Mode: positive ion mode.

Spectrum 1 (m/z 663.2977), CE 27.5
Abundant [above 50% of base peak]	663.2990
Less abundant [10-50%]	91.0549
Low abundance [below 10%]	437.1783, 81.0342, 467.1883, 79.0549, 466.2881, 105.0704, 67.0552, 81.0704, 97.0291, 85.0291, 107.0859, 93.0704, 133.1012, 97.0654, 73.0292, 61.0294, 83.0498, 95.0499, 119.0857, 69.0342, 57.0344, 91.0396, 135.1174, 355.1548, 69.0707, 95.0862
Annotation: Fragments with one fitting formula: 135.1174 C10H15+, 133.1012 C10H13+, 119.0857 C9H11+, 107.0859 C8H11+, 105.0704 C8H9+, 97.0654 C6H9O+, 97.0291 C5H5O2+, 95.0862 C7H11+, 95.0499 C6H7O+, 93.0704 C7H9+, 91.0549 C7H7+, 91.0396 C3H7O3+, 85.0291 C4H5O2+, 83.0498 C5H7O+, 81.0704 C6H9+, 81.0342 C5H5O+, 79.0549 C6H7+, 69.0342 C4H5O+. Commonly read as 91.0549 (benzyl or tropylium), though other structures fit. Formula candidates: C29H47N2O15+ 0.15. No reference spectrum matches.

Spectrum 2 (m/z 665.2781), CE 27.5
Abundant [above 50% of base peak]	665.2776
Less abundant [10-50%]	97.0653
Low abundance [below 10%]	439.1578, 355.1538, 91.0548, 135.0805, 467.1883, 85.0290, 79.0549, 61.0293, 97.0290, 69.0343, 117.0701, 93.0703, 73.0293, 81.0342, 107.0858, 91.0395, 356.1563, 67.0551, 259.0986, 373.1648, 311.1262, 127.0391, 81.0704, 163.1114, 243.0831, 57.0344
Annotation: Ion formula probably C31H46NaO14+.
Peak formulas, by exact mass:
- 665.2776: precursor
- 439.1578: C19H28NaO10+
- 373.1648: C21H25O6+
- 311.1262: C17H20NaO4+
- 163.1114: C11H15O+
- 135.0805: C9H11O+
- 127.0391: C6H7O3+
- 117.0701: C9H9+
- 107.0858: C8H11+
- 97.0653: C6H9O+
- 97.0290: C5H5O2+
- 93.0703: C7H9+
- 91.0548: C7H7+
- 91.0395: C3H7O3+
- 85.0290: C4H5O2+
- 81.0704: C6H9+
- 81.0342: C5H5O+
- 79.0549: C6H7+
- 73.0293: C3H5O2+
- 69.0343: C4H5O+
- 67.0551: C5H7+
- 61.0293: C2H5O2+
- 57.0344: C3H5O+

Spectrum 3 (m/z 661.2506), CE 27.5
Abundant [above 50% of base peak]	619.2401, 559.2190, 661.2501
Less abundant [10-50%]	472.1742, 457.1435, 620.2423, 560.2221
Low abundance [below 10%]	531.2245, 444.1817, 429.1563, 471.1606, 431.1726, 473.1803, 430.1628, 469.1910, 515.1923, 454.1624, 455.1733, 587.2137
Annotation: Losses from the precursor: C2H2O to 619.2401. Formula candidates: C34H37N4O10+ 0.08. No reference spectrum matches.

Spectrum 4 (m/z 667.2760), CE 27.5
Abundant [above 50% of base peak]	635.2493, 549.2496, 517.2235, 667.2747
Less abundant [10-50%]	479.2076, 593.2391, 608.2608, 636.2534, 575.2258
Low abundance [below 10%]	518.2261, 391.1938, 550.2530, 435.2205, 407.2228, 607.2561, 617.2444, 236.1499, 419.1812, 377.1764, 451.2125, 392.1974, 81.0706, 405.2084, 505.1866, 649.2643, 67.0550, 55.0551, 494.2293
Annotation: Ion C37H39N4O8+, likely [M+H]+ of C37H38N4O8; structure open.

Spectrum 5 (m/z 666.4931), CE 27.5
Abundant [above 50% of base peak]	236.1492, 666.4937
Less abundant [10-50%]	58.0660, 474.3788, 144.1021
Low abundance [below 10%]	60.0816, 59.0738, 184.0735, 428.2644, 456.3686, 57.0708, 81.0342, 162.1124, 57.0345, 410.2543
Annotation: Ion formula probably C38H68NO8+.
Peak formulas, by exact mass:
- 666.4937: precursor
- 474.3788: C26H52NO6+ (C12H16O2 lost)
- 456.3686: C26H50NO5+
- 428.2644: C22H38NO7+
- 410.2543: C22H36NO6+
- 236.1492: C10H22NO5+
- 162.1124: C7H16NO3+
- 144.1021: C7H14NO2+
- 81.0342: C5H5O+
- 60.0816: C3H10N+
- 58.0660: C3H8N+
- 57.0708: C4H9+
- 57.0345: C3H5O+

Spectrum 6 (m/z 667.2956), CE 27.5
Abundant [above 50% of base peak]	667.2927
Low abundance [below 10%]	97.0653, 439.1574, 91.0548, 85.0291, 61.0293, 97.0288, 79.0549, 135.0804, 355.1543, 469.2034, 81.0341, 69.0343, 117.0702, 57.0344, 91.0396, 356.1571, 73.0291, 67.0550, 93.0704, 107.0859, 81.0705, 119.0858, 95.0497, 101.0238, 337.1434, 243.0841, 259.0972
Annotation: Fragments with one fitting formula: 135.0804 C9H11O+, 119.0858 C9H11+, 117.0702 C9H9+, 107.0859 C8H11+, 101.0238 C4H5O3+, 97.0653 C6H9O+, 97.0288 C5H5O2+, 95.0497 C6H7O+, 93.0704 C7H9+, 91.0548 C7H7+, 91.0396 C3H7O3+, 85.0291 C4H5O2+, 81.0705 C6H9+, 81.0341 C5H5O+, 79.0549 C6H7+, 73.0291 C3H5O2+. Commonly read as 91.0548 (benzyl or tropylium), though other structures fit. Formula: undetermined. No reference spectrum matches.

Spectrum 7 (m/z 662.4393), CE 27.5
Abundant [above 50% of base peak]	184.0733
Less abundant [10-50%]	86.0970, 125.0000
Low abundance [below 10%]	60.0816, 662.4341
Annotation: Probably PS O-28:2, C34H64NO9P, as [M+H]+.
Peak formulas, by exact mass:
- 662.4341: precursor
- 184.0733: C5H15NO4P+
- 125.0000: C2H6O4P+
- 86.0970: C5H12N+
- 60.0816: C3H10N+

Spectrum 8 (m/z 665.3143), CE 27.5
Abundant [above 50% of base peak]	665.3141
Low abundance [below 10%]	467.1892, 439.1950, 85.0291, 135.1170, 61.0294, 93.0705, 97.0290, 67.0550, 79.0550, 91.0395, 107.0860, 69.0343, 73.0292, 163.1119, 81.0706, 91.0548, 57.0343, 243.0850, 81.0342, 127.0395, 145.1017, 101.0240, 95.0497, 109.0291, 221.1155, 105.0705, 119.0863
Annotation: Ion C32H50NaO13+, likely [M+Na]+ of C32H50O13; structure open.
Peak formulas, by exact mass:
- 665.3141: precursor
- 467.1892: C21H32NaO10+ (C11H18O3 lost)
- 439.1950: C20H32NaO9+
- 243.0850: C9H16NaO6+
- 221.1155: C11H18NaO3+
- 163.1119: C11H15O+
- 145.1017: C11H13+
- 135.1170: C10H15+
- 127.0395: C6H7O3+
- 119.0863: C9H11+
- 109.0291: C6H5O2+
- 107.0860: C8H11+
- 105.0705: C8H9+
- 101.0240: C4H5O3+
- 97.0290: C5H5O2+
- 95.0497: C6H7O+
- 93.0705: C7H9+
- 91.0548: C7H7+
- 91.0395: C3H7O3+
- 85.0291: C4H5O2+
- 81.0706: C6H9+
- 81.0342: C5H5O+
- 79.0550: C6H7+
- 73.0292: C3H5O2+
- 69.0343: C4H5O+
- 67.0550: C5H7+
- 61.0294: C2H5O2+
- 57.0343: C3H5O+

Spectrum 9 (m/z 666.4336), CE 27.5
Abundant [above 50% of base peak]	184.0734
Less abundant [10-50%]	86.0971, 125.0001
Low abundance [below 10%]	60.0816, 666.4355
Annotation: A weak lead: PC 25:1;O2, C33H64NO10P, [M+H]+.
Peak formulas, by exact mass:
- 666.4355: precursor
- 184.0734: C5H15NO4P+
- 125.0001: C2H6O4P+
- 86.0971: C5H12N+
- 60.0816: C3H10N+

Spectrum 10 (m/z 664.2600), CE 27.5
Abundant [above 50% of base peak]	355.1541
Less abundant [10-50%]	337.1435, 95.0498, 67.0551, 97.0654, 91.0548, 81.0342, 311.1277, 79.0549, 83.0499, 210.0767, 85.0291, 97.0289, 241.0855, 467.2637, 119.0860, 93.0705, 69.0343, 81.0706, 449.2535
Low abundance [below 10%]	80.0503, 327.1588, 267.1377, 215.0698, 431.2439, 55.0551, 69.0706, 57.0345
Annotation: Ion formula probably C32H42NO14+.
Peak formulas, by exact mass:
- 449.2535: C25H37O7+
- 431.2439: C25H35O6+
- 355.1541: C21H23O5+
- 337.1435: C21H21O4+
- 311.1277: C19H19O4+
- 210.0767: C10H12NO4+
- 119.0860: C9H11+
- 97.0654: C6H9O+
- 97.0289: C5H5O2+
- 95.0498: C6H7O+
- 93.0705: C7H9+
- 91.0548: C7H7+
- 85.0291: C4H5O2+
- 83.0499: C5H7O+
- 81.0706: C6H9+
- 81.0342: C5H5O+
- 80.0503: C5H6N+
- 79.0549: C6H7+
- 69.0706: C5H9+
- 69.0343: C4H5O+
- 67.0551: C5H7+
- 57.0345: C3H5O+
- 55.0551: C4H7+

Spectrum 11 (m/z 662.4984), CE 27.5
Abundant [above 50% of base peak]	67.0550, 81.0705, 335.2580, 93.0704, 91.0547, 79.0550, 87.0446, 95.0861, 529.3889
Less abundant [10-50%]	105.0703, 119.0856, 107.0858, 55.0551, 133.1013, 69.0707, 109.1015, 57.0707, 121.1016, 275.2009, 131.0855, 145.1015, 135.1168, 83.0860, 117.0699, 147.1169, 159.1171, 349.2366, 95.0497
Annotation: Ion formula probably C39H68NO7+.
Peak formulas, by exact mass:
- 529.3889: C33H53O5+ (C6H15NO2 lost)
- 335.2580: C21H35O3+
- 275.2009: C18H27O2+
- 159.1171: C12H15+
- 147.1169: C11H15+
- 145.1015: C11H13+
- 135.1168: C10H15+
- 133.1013: C10H13+
- 131.0855: C10H11+
- 121.1016: C9H13+
- 119.0856: C9H11+
- 117.0699: C9H9+
- 109.1015: C8H13+
- 107.0858: C8H11+
- 105.0703: C8H9+
- 95.0861: C7H11+
- 95.0497: C6H7O+
- 93.0704: C7H9+
- 91.0547: C7H7+
- 87.0446: C4H7O2+
- 83.0860: C6H11+
- 81.0705: C6H9+
- 79.0550: C6H7+
- 69.0707: C5H9+
- 67.0550: C5H7+
- 57.0707: C4H9+
- 55.0551: C4H7+

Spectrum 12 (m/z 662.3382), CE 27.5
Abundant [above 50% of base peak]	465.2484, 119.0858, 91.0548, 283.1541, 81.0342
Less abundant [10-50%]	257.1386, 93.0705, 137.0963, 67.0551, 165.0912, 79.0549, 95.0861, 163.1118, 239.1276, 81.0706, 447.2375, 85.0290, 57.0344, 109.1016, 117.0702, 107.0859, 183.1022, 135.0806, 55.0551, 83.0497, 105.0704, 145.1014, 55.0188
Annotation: Ion formula probably C31H52NO14+.
Peak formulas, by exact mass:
- 465.2484: C25H37O8+ (C6H15NO6 lost)
- 283.1541: C15H23O5+
- 257.1386: C13H21O5+
- 239.1276: C13H19O4+
- 183.1022: C10H15O3+
- 165.0912: C10H13O2+
- 163.1118: C11H15O+
- 145.1014: C11H13+
- 137.0963: C9H13O+
- 135.0806: C9H11O+
- 119.0858: C9H11+
- 117.0702: C9H9+
- 109.1016: C8H13+
- 107.0859: C8H11+
- 105.0704: C8H9+
- 95.0861: C7H11+
- 93.0705: C7H9+
- 91.0548: C7H7+
- 85.0290: C4H5O2+
- 83.0497: C5H7O+
- 81.0706: C6H9+
- 81.0342: C5H5O+
- 79.0549: C6H7+
- 67.0551: C5H7+
- 57.0344: C3H5O+
- 55.0551: C4H7+
- 55.0188: C3H3O+

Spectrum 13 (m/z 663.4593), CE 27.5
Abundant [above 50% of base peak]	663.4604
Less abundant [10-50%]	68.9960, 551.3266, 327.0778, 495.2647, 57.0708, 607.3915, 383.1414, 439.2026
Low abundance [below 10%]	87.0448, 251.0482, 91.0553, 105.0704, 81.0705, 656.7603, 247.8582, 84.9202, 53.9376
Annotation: Fragments with one fitting formula: 105.0704 C8H9+, 87.0448 C4H7O2+, 81.0705 C6H9+. Formula: undetermined. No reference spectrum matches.

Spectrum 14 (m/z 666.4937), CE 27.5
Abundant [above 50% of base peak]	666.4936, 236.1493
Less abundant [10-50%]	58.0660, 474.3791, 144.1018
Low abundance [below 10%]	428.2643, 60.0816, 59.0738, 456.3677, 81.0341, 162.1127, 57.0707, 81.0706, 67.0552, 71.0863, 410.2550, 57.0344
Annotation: Ion formula probably C38H68NO8+.
Peak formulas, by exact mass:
- 666.4936: precursor
- 474.3791: C26H52NO6+ (C12H16O2 lost)
- 428.2643: C22H38NO7+
- 410.2550: C22H36NO6+
- 236.1493: C10H22NO5+
- 162.1127: C7H16NO3+
- 144.1018: C7H14NO2+
- 81.0706: C6H9+
- 81.0341: C5H5O+
- 71.0863: C5H11+
- 67.0552: C5H7+
- 60.0816: C3H10N+
- 58.0660: C3H8N+
- 57.0707: C4H9+
- 57.0344: C3H5O+

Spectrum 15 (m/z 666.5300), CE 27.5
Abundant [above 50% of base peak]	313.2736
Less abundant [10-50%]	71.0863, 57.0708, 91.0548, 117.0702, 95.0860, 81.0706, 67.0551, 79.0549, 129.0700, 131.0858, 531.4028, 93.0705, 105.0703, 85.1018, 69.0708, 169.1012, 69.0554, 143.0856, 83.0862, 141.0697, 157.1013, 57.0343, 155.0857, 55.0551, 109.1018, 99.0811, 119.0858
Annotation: Ion formula probably C39H72NO7+.
Peak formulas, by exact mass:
- 313.2736: C19H37O3+
- 169.1012: C13H13+
- 157.1013: C12H13+
- 155.0857: C12H11+
- 143.0856: C11H11+
- 141.0697: C11H9+
- 131.0858: C10H11+
- 129.0700: C10H9+
- 119.0858: C9H11+
- 117.0702: C9H9+
- 109.1018: C8H13+
- 105.0703: C8H9+
- 99.0811: C6H11O+
- 95.0860: C7H11+
- 93.0705: C7H9+
- 91.0548: C7H7+
- 85.1018: C6H13+
- 83.0862: C6H11+
- 81.0706: C6H9+
- 79.0549: C6H7+
- 71.0863: C5H11+
- 69.0708: C5H9+
- 67.0551: C5H7+
- 57.0708: C4H9+
- 57.0343: C3H5O+
- 55.0551: C4H7+

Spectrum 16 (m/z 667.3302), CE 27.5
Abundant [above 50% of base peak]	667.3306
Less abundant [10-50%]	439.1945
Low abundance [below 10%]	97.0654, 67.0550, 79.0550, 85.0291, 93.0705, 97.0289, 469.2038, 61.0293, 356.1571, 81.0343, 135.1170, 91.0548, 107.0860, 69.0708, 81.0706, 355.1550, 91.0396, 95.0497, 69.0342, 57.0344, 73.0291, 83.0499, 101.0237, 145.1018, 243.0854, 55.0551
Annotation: Ion formula probably C32H52NaO13+.
Peak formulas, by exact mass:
- 667.3306: precursor
- 439.1945: C20H32NaO9+
- 356.1571: C28H20+•
- 355.1550: C21H23O5+
- 243.0854: C9H16NaO6+
- 145.1018: C11H13+
- 135.1170: C10H15+
- 107.0860: C8H11+
- 101.0237: C4H5O3+
- 97.0654: C6H9O+
- 97.0289: C5H5O2+
- 95.0497: C6H7O+
- 93.0705: C7H9+
- 91.0548: C7H7+
- 91.0396: C3H7O3+
- 85.0291: C4H5O2+
- 83.0499: C5H7O+
- 81.0706: C6H9+
- 81.0343: C5H5O+
- 79.0550: C6H7+
- 73.0291: C3H5O2+
- 69.0708: C5H9+
- 69.0342: C4H5O+
- 67.0550: C5H7+
- 61.0293: C2H5O2+
- 57.0344: C3H5O+
- 55.0551: C4H7+

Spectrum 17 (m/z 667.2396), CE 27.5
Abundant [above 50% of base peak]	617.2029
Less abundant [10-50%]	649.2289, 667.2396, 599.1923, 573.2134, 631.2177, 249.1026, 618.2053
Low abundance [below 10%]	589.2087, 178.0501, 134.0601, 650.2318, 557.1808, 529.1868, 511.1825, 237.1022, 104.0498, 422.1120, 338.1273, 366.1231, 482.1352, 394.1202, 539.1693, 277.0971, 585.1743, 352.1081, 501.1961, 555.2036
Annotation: Losses from the precursor: H2O to 649.2289. Fragments with one fitting formula: 104.0498 C7H6N+. Formula: undetermined. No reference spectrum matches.

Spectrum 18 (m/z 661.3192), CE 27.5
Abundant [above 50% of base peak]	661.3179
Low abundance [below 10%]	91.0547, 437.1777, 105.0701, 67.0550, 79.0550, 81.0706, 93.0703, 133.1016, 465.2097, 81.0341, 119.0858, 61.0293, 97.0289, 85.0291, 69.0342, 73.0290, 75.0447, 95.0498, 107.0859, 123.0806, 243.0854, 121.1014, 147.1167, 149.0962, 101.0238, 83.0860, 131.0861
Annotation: Ion C33H50NaO12+, likely [M+Na]+ of C33H50O12; structure open.
Peak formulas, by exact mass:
- 661.3179: precursor
- 465.2097: C22H34NaO9+ (C11H16O3 lost)
- 243.0854: C9H16NaO6+
- 149.0962: C10H13O+
- 147.1167: C11H15+
- 133.1016: C10H13+
- 131.0861: C10H11+
- 123.0806: C8H11O+
- 121.1014: C9H13+
- 119.0858: C9H11+
- 107.0859: C8H11+
- 105.0701: C8H9+
- 101.0238: C4H5O3+
- 97.0289: C5H5O2+
- 95.0498: C6H7O+
- 93.0703: C7H9+
- 91.0547: C7H7+
- 85.0291: C4H5O2+
- 83.0860: C6H11+
- 81.0706: C6H9+
- 81.0341: C5H5O+
- 79.0550: C6H7+
- 75.0447: C3H7O2+
- 73.0290: C3H5O2+
- 69.0342: C4H5O+
- 67.0550: C5H7+
- 61.0293: C2H5O2+

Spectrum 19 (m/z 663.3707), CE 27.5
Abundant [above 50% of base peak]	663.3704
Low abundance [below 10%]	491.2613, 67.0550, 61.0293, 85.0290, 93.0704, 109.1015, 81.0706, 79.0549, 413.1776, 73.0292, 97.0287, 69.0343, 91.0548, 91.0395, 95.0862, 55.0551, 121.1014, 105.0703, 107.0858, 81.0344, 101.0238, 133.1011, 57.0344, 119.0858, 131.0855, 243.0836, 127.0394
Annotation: Ion formula probably C34H56NaO11+.
Peak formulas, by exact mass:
- 663.3704: precursor
- 491.2613: C25H40NaO8+ (C9H16O3 lost)
- 243.0836: C9H16NaO6+
- 133.1011: C10H13+
- 131.0855: C10H11+
- 127.0394: C6H7O3+
- 121.1014: C9H13+
- 119.0858: C9H11+
- 109.1015: C8H13+
- 107.0858: C8H11+
- 105.0703: C8H9+
- 101.0238: C4H5O3+
- 97.0287: C5H5O2+
- 95.0862: C7H11+
- 93.0704: C7H9+
- 91.0548: C7H7+
- 91.0395: C3H7O3+
- 85.0290: C4H5O2+
- 81.0706: C6H9+
- 81.0344: C5H5O+
- 79.0549: C6H7+
- 73.0292: C3H5O2+
- 69.0343: C4H5O+
- 67.0550: C5H7+
- 61.0293: C2H5O2+
- 57.0344: C3H5O+
- 55.0551: C4H7+

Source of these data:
Study organism: Lygodium japonicum
Instrument: Q Exactive
Dataset: Reference metabolome of Lygodium japonicum, several tissues, redundant spectra removed
